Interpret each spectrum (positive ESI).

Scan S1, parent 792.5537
341.3051 15 C21H41O3+
185.0776 14
184.0734 100 C5H15NO4P+
146.9817 33
145.1013 16 C11H13+
133.1012 11 C10H13+
131.0858 24 C10H11+
119.0857 27 C9H11+
117.0702 17 C9H9+
109.1015 20 C8H13+
107.0860 19 C8H11+
105.0702 21 C8H9+
97.1017 13 C7H13+
95.0860 58 C7H11+
93.0704 36 C7H9+
91.8892 12
91.8867 15
91.0547 38 C7H7+
86.0969 24 C5H12N+
85.1017 34 C6H13+
83.0861 12 C6H11+
81.0705 52 C6H9+
79.0548 39 C6H7+
71.0862 44 C5H11+
69.0707 15 C5H9+
67.0549 46 C5H7+
57.0707 38 C4H9+
55.0550 12 C4H7+
Ion formula probably C45H79NO8P+. tR 6.7 min.

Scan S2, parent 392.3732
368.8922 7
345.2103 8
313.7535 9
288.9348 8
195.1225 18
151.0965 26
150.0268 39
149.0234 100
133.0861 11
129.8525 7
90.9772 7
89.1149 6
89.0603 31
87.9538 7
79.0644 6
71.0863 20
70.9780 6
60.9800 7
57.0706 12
Ion formula probably C22H50NO4+. tR 6.7 min.

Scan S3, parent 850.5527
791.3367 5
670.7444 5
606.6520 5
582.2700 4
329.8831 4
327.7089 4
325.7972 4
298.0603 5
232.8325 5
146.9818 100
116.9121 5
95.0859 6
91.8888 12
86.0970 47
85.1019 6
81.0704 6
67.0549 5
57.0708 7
By mass alone: 95.0859 C7H11+, 86.0970 C5H12N+, 85.1019 C6H13+, 81.0704 C6H9+. Commonly read as 86.0970 (leucine or isoleucine immonium), though other structures fit. tR 6.7 min.

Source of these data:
Instrument: Q Exactive
Study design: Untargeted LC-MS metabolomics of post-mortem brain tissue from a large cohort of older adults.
Run type: blank
Title: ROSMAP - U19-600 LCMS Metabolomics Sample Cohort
